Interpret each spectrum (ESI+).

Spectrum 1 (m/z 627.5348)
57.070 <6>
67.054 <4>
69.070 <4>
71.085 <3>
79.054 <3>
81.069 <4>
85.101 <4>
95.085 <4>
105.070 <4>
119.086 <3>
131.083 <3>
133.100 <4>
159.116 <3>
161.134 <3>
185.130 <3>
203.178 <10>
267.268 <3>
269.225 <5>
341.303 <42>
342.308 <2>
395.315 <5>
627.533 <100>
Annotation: Tentative composition C41H71O4+. (p = 0.52). Eluted at 2548 s.
Peak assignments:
  627.533 = C41H71O4+ (precursor)
  395.315 = C24H43O4+
  341.303 = C21H41O3+
  269.225 = C20H29+
  267.268 = C18H35O+
  159.116 = C12H15+
  133.100 = C10H13+
  119.086 = C9H11+
  105.070 = C8H9+
  95.085 = C7H11+
  85.101 = C6H13+
  81.069 = C6H9+
  79.054 = C6H7+
  71.085 = C5H11+
  69.070 = C5H9+
  67.054 = C5H7+
  57.070 = C4H9+

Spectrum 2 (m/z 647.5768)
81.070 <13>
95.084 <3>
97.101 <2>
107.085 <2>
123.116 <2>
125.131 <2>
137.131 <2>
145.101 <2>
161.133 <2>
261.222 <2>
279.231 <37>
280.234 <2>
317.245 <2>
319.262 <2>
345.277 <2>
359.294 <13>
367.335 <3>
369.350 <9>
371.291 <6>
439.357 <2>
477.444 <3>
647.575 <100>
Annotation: Tentative composition C45H75O2+. Likely class: Steroids and steroid derivatives. (p = 0.71). Eluted at 2551 s.
Peak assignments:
  647.575 = C45H75O2+ (precursor)
  477.444 = C35H57+ (C10H18O2 lost)
  439.357 = C30H47O2+
  371.291 = C25H39O2+
  369.350 = C27H45+
  367.335 = C27H43+
  359.294 = C24H39O2+
  345.277 = C23H37O2+
  319.262 = C21H35O2+
  317.245 = C21H33O2+
  279.231 = C18H31O2+
  261.222 = C18H29O+
  161.133 = C12H17+
  145.101 = C11H13+
  125.131 = C9H17+
  123.116 = C9H15+
  107.085 = C8H11+
  97.101 = C7H13+
  81.070 = C6H9+

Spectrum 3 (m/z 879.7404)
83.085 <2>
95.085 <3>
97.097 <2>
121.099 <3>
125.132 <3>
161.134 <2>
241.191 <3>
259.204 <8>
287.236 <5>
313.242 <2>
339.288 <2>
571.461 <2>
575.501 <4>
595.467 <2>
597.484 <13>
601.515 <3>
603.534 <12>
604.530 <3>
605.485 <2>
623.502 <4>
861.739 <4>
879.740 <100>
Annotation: C57H99O6+; most likely C57H98O6 as [M+H]+. No structure assigned. Likely class: Glycerolipids. (p = 0.84). Eluted at 2562 s.
Peak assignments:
  879.740 = C57H99O6+ (precursor)
  623.502 = C41H67O4+
  603.534 = C39H71O4+
  601.515 = C39H69O4+
  597.484 = C39H65O4+
  575.501 = C37H67O4+
  339.288 = C21H39O3+
  287.236 = C20H31O+
  259.204 = C18H27O+
  125.132 = C9H17+
  95.085 = C7H11+
  83.085 = C6H11+

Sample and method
Source: Homo sapiens
Instrument: 6545 Q-TOF LC/MS
Dataset: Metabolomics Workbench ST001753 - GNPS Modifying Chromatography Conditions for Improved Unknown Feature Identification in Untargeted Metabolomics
